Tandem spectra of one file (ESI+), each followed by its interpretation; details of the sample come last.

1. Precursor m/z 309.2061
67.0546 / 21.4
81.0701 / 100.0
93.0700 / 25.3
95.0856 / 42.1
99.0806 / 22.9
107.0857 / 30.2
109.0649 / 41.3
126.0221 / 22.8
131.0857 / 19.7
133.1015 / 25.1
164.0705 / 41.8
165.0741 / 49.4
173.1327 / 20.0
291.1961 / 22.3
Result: Precursor loses H2O to 291.1961. By mass alone: 133.1015 C10H13+, 109.0649 C7H9O+, 107.0857 C8H11+, 99.0806 C6H11O+, 95.0856 C7H11+, 93.0700 C7H9+, 81.0701 C6H9+, 67.0546 C5H7+. No confident formula. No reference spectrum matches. Elutes at 160 s.

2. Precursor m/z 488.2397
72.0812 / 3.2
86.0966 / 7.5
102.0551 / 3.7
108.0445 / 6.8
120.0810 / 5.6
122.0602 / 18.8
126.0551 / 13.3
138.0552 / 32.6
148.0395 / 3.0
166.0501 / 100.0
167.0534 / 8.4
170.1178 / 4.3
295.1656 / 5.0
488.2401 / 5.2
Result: By mass alone: 138.0552 C7H8NO2+, 126.0551 C6H8NO2+, 122.0602 C7H8NO+, 120.0810 C8H10N+, 108.0445 C6H6NO+, 86.0966 C5H12N+. Formula candidates: C25H34N3O7+ (98% of fragment height). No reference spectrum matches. Elutes at 168 s.

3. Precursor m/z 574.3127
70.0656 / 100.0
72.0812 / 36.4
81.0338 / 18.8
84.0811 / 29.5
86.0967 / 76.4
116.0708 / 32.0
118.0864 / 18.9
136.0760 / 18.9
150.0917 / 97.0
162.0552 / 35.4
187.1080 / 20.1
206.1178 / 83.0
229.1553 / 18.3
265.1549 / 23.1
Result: By mass alone: 150.0917 C9H12NO+, 136.0760 C8H10NO+, 118.0864 C5H12NO2+, 116.0708 C5H10NO2+, 86.0967 C5H12N+, 84.0811 C5H10N+, 72.0812 C4H10N+, 70.0656 C4H8N+. Possible markers: 136.0760 (tyrosine immonium), 86.0967 (leucine or isoleucine immonium), 84.0811 (lysine or pipecolate immonium). Formula candidates: C30H44N3O8+ (100% of fragment height). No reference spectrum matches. Elutes at 151 s.

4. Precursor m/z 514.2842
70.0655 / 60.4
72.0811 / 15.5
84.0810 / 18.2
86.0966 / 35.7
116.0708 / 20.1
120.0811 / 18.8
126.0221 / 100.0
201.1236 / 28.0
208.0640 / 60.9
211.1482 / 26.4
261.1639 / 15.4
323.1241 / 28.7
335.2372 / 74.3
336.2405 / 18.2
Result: The ion is C26H44NO7S+. Likely class: Steroids and steroid derivatives. This scan alone may not settle the call. Elutes at 162 s.

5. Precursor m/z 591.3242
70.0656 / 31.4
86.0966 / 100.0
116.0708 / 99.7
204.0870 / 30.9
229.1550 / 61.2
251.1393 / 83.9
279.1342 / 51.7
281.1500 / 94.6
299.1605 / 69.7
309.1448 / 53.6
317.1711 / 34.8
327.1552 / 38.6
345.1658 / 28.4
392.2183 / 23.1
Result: Peaks explained: 299.1605 C14H23N2O5+, 281.1500 C14H21N2O4+, 251.1393 C13H19N2O3+, 229.1550 C11H21N2O3+, 116.0708 C5H10NO2+, 86.0966 C5H12N+. Likely formula C26H46N4O11 ([M+H]+, ion C26H47N4O11+). Elutes at 154 s.

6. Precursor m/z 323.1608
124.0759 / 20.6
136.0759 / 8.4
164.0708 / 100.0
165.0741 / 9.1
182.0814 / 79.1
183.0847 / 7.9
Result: Main product ions: 182.0814 C9H12NO3+, 164.0708 C9H10NO2+, 136.0759 C8H10NO+, 124.0759 C7H10NO+. Tentative composition C16H23N2O5+. Elutes at 153 s.

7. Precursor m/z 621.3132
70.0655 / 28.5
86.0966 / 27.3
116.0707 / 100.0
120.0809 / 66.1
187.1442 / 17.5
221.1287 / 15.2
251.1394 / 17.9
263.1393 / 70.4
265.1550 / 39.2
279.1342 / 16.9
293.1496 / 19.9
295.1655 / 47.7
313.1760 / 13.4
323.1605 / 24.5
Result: Likely formula C30H44N4O10 ([M+H]+, ion C30H45N4O10+). Elutes at 157 s.

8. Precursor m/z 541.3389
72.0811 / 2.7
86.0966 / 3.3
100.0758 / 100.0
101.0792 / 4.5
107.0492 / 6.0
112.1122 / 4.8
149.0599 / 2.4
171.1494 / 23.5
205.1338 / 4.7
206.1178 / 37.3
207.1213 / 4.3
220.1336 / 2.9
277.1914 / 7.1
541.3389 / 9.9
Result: Fragments: 206.1178 C12H16NO2+, 171.1494 C9H19N2O+, 100.0758 C5H10NO+. Tentative composition C30H45N4O5+. Likely class: Phenols. Elutes at 153 s.

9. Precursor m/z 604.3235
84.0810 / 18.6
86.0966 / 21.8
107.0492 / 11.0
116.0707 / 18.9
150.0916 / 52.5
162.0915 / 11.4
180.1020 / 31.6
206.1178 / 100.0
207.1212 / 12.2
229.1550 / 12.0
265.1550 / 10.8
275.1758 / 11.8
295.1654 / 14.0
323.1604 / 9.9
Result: By mass alone: 150.0916 C9H12NO+, 116.0707 C5H10NO2+, 107.0492 C7H7O+, 86.0966 C5H12N+, 84.0810 C5H10N+. Possible markers: 86.0966 (leucine or isoleucine immonium), 84.0810 (lysine or pipecolate immonium). Formula candidates: C31H46N3O9+ (100% of fragment height). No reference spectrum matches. Elutes at 148 s.

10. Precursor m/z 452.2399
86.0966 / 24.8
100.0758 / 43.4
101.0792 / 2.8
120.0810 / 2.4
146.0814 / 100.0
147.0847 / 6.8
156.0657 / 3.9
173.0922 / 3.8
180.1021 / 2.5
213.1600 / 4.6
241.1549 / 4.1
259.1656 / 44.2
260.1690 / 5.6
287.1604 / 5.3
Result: Fragment formulas: 259.1656 C12H23N2O4+, 146.0814 C6H12NO3+, 100.0758 C5H10NO+. Likely formula C22H33N3O7 ([M+H]+, ion C22H34N3O7+). Likely class: Carboxylic acids and derivatives. Elutes at 160 s.

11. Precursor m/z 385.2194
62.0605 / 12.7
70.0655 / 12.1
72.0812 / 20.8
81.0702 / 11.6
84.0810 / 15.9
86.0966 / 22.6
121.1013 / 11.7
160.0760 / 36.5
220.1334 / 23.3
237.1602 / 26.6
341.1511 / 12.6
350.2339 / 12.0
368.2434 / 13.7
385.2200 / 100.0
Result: By mass alone: 86.0966 C5H12N+, 84.0810 C5H10N+, 81.0702 C6H9+, 72.0812 C4H10N+, 70.0655 C4H8N+, 62.0605 C2H8NO+. Possible markers: 86.0966 (leucine or isoleucine immonium), 84.0810 (lysine or pipecolate immonium), 70.0655 (proline immonium). No confident formula. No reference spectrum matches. Elutes at 163 s.

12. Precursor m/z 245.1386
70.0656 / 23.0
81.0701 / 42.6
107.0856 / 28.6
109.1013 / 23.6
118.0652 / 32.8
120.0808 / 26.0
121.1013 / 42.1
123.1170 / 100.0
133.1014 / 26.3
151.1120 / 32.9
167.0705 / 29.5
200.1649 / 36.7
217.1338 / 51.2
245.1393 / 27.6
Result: By mass alone: 151.1120 C10H15O+, 123.1170 C9H15+, 120.0808 C8H10N+, 118.0652 C8H8N+, 109.1013 C8H13+, 107.0856 C8H11+, 81.0701 C6H9+, 70.0656 C4H8N+. Possible markers: 120.0808 (phenylalanine immonium), 70.0656 (proline immonium). No confident formula. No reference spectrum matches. Elutes at 158 s.

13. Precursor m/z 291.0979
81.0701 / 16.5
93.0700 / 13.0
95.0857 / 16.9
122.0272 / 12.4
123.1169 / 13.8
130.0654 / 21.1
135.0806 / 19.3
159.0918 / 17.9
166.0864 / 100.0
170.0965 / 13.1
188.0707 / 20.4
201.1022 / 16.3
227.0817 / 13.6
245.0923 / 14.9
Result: Precursor loses CH2O2 to 245.0923, CH2O2 + H2O to 227.0817. Tentatively Malonyltryptophan, O=C(O)CC(=O)NC(Cc1c[nH]c2ccccc12)C(=O)O (C14H14N2O5, [M+H]+). Likely class: Carboxylic acids and derivatives. This scan alone may not settle the call. Elutes at 162 s.
Ranked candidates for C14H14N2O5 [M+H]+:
- Malonyltryptophan, O=C(O)CC(=O)NC(Cc1c[nH]c2ccccc12)C(=O)O (63%)
- other (37%)

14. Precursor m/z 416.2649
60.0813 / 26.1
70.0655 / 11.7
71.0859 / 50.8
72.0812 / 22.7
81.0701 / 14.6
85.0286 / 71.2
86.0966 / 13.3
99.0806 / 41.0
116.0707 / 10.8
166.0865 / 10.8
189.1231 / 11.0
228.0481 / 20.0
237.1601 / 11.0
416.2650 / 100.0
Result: Tentatively the lipid CAR 14:2;O3 (C21H37NO7, [M+H]+). Elutes at 165 s.

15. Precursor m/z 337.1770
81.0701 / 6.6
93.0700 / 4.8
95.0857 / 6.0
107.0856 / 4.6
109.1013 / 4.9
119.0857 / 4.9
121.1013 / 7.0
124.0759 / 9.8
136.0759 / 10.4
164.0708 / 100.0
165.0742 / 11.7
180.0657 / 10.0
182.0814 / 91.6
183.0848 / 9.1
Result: Likely formula C17H24N2O5 ([M+H]+, ion C17H25N2O5+). This scan alone may not settle the call. Elutes at 168 s.

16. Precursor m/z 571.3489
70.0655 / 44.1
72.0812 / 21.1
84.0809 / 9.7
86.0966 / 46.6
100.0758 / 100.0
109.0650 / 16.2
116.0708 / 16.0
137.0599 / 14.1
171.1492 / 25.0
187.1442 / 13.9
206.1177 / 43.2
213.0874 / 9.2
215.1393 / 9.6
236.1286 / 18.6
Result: By mass alone: 171.1492 C9H19N2O+, 137.0599 C8H9O2+, 116.0708 C5H10NO2+, 109.0650 C7H9O+, 100.0758 C5H10NO+, 86.0966 C5H12N+, 72.0812 C4H10N+, 70.0655 C4H8N+. Possible markers: 86.0966 (leucine or isoleucine immonium), 70.0655 (proline immonium). No confident formula. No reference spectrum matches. Elutes at 157 s.

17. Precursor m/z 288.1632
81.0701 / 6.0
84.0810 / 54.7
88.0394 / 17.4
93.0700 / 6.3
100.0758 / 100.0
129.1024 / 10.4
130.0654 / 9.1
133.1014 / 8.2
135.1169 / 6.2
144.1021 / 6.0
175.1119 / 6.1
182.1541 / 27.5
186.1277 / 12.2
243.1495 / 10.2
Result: By mass alone: 144.1021 C7H14NO2+, 135.1169 C10H15+, 100.0758 C5H10NO+, 93.0700 C7H9+, 88.0394 C3H6NO2+, 84.0810 C5H10N+, 81.0701 C6H9+. Possible markers: 84.0810 (lysine or pipecolate immonium). Formula candidates: C14H26NO3S+ (80% of fragment height). If right, neutral C14H25NO3S, [M+H]+. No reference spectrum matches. Elutes at 169 s.

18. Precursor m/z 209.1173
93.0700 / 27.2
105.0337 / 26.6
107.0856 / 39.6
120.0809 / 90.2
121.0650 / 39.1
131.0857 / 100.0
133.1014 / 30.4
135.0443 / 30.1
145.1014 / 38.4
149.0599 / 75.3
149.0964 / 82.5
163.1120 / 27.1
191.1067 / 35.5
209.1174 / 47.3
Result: Precursor loses H2O to 191.1067, CH2O2 to 163.1120, C2H4O2 to 149.0964, CH2O2 + H2O to 145.1014. By mass alone: 163.1120 C11H15O+, 149.0964 C10H13O+, 145.1014 C11H13+, 133.1014 C10H13+, 131.0857 C10H11+, 121.0650 C8H9O+, 107.0856 C8H11+, 93.0700 C7H9+. No confident formula. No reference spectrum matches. Elutes at 154 s.

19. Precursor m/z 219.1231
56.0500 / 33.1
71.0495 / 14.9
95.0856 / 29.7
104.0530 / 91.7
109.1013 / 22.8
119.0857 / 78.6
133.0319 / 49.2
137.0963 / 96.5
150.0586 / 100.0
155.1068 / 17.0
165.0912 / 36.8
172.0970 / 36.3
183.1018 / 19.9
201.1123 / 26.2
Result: Precursor loses H2O to 201.1123, 2 H2O to 183.1018, 3 H2O to 165.0912, CH2O2 + H2O to 155.1068. Main product ions: 137.0963 C9H13O+, 119.0857 C9H11+. The ion is C10H19O5+. Elutes at 152 s.

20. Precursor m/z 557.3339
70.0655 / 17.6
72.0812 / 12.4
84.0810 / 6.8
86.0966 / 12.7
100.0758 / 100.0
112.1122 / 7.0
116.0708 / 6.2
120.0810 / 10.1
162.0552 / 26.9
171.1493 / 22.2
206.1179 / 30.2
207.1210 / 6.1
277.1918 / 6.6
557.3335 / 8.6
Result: Tentative composition C30H45N4O6+. Likely class: Phenols. Elutes at 147 s.

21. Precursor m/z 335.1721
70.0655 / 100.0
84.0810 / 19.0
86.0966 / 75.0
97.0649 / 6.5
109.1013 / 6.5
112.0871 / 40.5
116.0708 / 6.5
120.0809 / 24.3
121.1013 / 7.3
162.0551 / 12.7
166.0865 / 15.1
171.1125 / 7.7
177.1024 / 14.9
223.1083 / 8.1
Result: Tentative composition C16H23N4O4+. Elutes at 152 s.

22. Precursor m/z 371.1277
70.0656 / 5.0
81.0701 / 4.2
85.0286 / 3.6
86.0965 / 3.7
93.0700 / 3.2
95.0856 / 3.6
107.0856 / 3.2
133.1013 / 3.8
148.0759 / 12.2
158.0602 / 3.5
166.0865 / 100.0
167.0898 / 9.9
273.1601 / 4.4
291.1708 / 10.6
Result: Precursor loses SO3 to 291.1708. By mass alone: 166.0865 C9H12NO2+, 70.0656 C4H8N+. Formula candidates: C16H23N2O6S+ (94% of fragment height); C19H20ClN4O2+ (83% of fragment height). If right, neutral C16H22N2O6S, [M+H]+. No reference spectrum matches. Elutes at 164 s.

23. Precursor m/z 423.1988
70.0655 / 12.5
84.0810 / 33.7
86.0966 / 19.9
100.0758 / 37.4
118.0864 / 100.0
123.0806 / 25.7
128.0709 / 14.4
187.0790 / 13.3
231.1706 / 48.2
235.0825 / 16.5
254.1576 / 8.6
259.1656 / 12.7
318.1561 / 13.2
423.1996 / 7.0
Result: Likely formula C18H34N2O5S2 ([M+H]+, ion C18H35N2O5S2+). Likely class: Carboxylic acids and derivatives. This scan alone may not settle the call. Elutes at 155 s.

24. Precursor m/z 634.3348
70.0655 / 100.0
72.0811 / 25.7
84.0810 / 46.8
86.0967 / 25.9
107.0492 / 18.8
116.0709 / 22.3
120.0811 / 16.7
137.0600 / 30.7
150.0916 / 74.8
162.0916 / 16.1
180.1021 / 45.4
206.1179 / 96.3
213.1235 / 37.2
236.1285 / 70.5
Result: By mass alone: 150.0916 C9H12NO+, 137.0600 C8H9O2+, 116.0709 C5H10NO2+, 107.0492 C7H7O+, 86.0967 C5H12N+, 84.0810 C5H10N+, 72.0811 C4H10N+, 70.0655 C4H8N+. Possible markers: 86.0967 (leucine or isoleucine immonium), 84.0810 (lysine or pipecolate immonium), 70.0655 (proline immonium). Formula candidates: C32H48N3O10+ (100% of fragment height). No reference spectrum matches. Elutes at 152 s.

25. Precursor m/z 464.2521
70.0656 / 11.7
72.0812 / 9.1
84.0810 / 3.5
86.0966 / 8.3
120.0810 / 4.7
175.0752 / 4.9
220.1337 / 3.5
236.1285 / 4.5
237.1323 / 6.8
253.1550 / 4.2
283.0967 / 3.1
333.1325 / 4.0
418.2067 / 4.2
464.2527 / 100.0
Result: Tentative composition C25H35N3NaO4+. This ion alone may not settle the call. Elutes at 150 s.

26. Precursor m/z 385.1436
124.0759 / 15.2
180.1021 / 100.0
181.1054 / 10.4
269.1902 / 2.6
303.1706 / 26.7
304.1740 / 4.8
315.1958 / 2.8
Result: By mass alone: 124.0759 C7H10NO+. Formula candidates: C17H25N2O6S+ (66% of fragment height). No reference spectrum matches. Elutes at 169 s.

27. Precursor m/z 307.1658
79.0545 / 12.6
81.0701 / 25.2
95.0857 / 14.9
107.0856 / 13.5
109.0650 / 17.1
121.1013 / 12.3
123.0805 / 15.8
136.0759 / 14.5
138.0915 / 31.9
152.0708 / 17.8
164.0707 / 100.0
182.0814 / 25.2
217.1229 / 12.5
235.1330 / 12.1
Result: Tentative composition C16H23N2O4+. Elutes at 163 s.

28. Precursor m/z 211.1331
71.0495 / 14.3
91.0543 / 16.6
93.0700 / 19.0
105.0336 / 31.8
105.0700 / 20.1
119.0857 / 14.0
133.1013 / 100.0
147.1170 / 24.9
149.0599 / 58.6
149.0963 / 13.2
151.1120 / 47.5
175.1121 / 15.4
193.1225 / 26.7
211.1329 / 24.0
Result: Precursor loses H2O to 193.1225, 2 H2O to 175.1121, C2H4O2 to 151.1120, CH2O2 + H2O to 147.1170. Tentatively Jasmonic acid, CCC=CCC1C(=O)CCC1CC(=O)O (C12H18O3, [M+H]+). Elutes at 153 s.
Ranked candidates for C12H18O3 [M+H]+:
- Jasmonic acid, CCC=CCC1C(=O)CCC1CC(=O)O (53%)
- other (47%)

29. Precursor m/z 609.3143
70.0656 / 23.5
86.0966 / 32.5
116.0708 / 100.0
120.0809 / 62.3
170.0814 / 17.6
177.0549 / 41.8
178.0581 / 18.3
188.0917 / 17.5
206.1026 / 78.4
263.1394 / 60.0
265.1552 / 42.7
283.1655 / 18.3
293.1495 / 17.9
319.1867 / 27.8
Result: Fragments: 206.1026 C8H16NO5+, 116.0708 C5H10NO2+. Likely formula C29H44N4O10 ([M+H]+, ion C29H45N4O10+). Likely class: Carboxylic acids and derivatives. Elutes at 164 s.

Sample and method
Organism or sample type: Mus musculus
MS platform: Q Exactive
Sample: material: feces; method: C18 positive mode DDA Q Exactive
Data set: Maternal Infant Mouse Antibiotics
